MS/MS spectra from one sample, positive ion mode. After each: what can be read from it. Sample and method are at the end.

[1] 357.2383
255.170=100% = C13H23N2O3+|325.212=61% = C17H29N2O4+ (CH4O lost)|253.154=11%|303.332=10%|142.087=9% = C7H12NO2+|223.146=9% = C12H19N2O2+|293.188=8%|131.087=6% = C10H11+|111.870=5%|297.183=5% = C15H25N2O4+ (C3H8O lost)
Best ion formula, uncertain: C18H33N2O5+. Estimated probability 0.85. Elutes at 524 s.

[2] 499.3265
117.055=100% = C5H9O3+|59.050=36% = C3H7O+|57.071=36% = C4H9+|121.065=22% = C8H9O+|74.097=14%|89.060=9%|233.190=9% = C16H25O+|87.045=8% = C4H7O2+|303.324=8%|277.217=7% = C18H29O2+
Tentatively CCCCCCCCc1ccc(OCCOCCOCCOCCOCCOCC(=O)OC)cc1 or a related isomer (C27H46O8, [M+H]+). Estimated probability 0.52. Elutes at 624 s.
Structure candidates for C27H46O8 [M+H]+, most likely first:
- CCCCCCCCc1ccc(OCCOCCOCCOCCOCCOCC(=O)OC)cc1, p=0.29
- COC(=O)COCCOCCOCCOCCOCCOc1ccc(C(C)(C)CC(C)(C)C)cc1 (in silico), p=0.04
- something else, p=0.67

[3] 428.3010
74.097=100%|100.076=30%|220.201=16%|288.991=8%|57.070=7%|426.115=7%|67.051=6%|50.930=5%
Ranked ion formulas (unconfirmed): C23H42NO6+ (56% of fragment height). Under C23H42NO6+: assigned ions: 100.076 C5H10NO+, 74.097 C4H12N+, 57.070 C4H9+. Elutes at 529 s.

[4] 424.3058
74.097=100% = C4H12N+|295.206=10% = C21H27O+|57.070=9% = C4H9+|303.345=4%|70.897=4%|173.893=4%
Best ion formula, uncertain: C24H42NO5+. Estimated probability 0.85. Elutes at 548 s.

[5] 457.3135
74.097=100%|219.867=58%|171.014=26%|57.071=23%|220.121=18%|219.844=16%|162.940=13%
Fragments with one fitting formula: 74.097 C4H12N+, 57.071 C4H9+. Elutes at 647 s.

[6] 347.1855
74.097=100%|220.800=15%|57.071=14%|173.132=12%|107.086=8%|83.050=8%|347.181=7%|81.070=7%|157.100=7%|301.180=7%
Ion formula C20H27O5+; adduct and structure open. Some main peaks are unassigned, so the spectrum may be mixed. Elutes at 522 s.

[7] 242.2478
242.248=100% = precursor|200.201=24% = C12H26NO+ (C3H6 lost)|88.076=8% = C4H10NO+|57.071=6% = C4H9+|71.086=3% = C5H11+|60.082=2% = C3H10N+|88.030=2%
Ion C15H32NO+, likely [M+H]+ of C15H31NO; structure open. Estimated probability 0.99. Elutes at 622 s.
Structure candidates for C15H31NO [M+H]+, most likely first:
- N-propyldodecanamide, CCCCCCCCCCCC(=O)NCCC, p=0.12
- N-(propan-2-yl)dodecanamide, CCCCCCCCCCCC(=O)NC(C)C, p=0.05
- something else, p=0.83

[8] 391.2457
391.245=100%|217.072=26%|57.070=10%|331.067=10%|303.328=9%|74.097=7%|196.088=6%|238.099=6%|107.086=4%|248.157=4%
Best ion formula, uncertain: C21H36NaO5+. This ion alone may not settle the call. Elutes at 593 s.

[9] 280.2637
95.086=100% = C7H11+|81.070=86% = C6H9+|69.071=78% = C5H9+|83.086=68% = C6H11+|67.055=57% = C5H7+|109.102=54% = C8H13+|245.226=44%|97.102=43% = C7H13+|55.055=40% = C4H7+|263.237=34% = C18H31O+ (NH3 lost)
A weak lead: FA 18:2 amide, C18H33NO, [M+H]+. Estimated probability 0.66. Elutes at 583 s.

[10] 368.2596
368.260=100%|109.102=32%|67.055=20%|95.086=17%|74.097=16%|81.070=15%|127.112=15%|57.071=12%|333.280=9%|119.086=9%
Ranked ion formulas (unconfirmed): C24H34NO2+ (80% of fragment height). Fragments with one fitting formula: 127.112 C8H15O+, 119.086 C9H11+, 109.102 C8H13+, 95.086 C7H11+, 81.070 C6H9+, 74.097 C4H12N+, 67.055 C5H7+, 57.071 C4H9+. Elutes at 612 s.

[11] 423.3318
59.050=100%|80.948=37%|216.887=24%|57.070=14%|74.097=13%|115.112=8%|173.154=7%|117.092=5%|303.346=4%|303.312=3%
Fragments with one fitting formula: 173.154 C10H21O2+, 117.092 C6H13O2+, 115.112 C7H15O+, 59.050 C3H7O+, 57.070 C4H9+. Elutes at 575 s.

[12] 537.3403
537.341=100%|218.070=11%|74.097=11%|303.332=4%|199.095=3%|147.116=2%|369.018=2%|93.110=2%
Best ion formula, uncertain: C28H50NaO8+. This ion alone may not settle the call. Elutes at 607 s.

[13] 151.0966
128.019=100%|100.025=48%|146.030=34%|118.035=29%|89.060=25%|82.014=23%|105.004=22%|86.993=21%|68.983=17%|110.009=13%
Ion formula C6H15O4+; adduct and structure open. Some main peaks are unassigned, so the spectrum may be mixed. Elutes at 529 s.

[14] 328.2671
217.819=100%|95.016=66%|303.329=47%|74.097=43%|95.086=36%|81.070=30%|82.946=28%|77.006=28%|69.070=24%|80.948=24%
Fragments with one fitting formula: 95.086 C7H11+, 81.070 C6H9+, 74.097 C4H12N+, 69.070 C5H9+. Elutes at 609 s.

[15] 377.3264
89.060=100%|133.086=28%|57.071=28% = C4H9+|71.086=25% = C5H11+|85.102=13% = C6H13+|195.123=10% = C8H19O5+|107.071=7% = C4H11O3+|151.097=4%|177.112=3%|73.065=3%
Tentatively 2-[2-[2-(2-tridecoxyethoxy)ethoxy]ethoxy]ethanol, CCCCCCCCCCCCCOCCOCCOCCOCCO or a related isomer (C21H44O5, [M+H]+). Likely class: Organooxygen compounds. Estimated probability 0.58. Elutes at 646 s.
Structure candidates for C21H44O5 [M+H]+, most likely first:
- 2-[2-[2-(2-tridecoxyethoxy)ethoxy]ethoxy]ethanol, CCCCCCCCCCCCCOCCOCCOCCOCCO, p=0.58
- something else, p=0.42

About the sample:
Source given for the study: environmental samples
Acquired on: Q Exactive HF
Preparation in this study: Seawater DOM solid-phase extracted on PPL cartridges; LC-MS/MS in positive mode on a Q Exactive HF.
Sample: material: seawater dissolved organic matter; setting: incubation experiment E3; method: LC-MS/MS positive mode, Q Exactive HF; extract: PPL solid-phase extraction
Dataset: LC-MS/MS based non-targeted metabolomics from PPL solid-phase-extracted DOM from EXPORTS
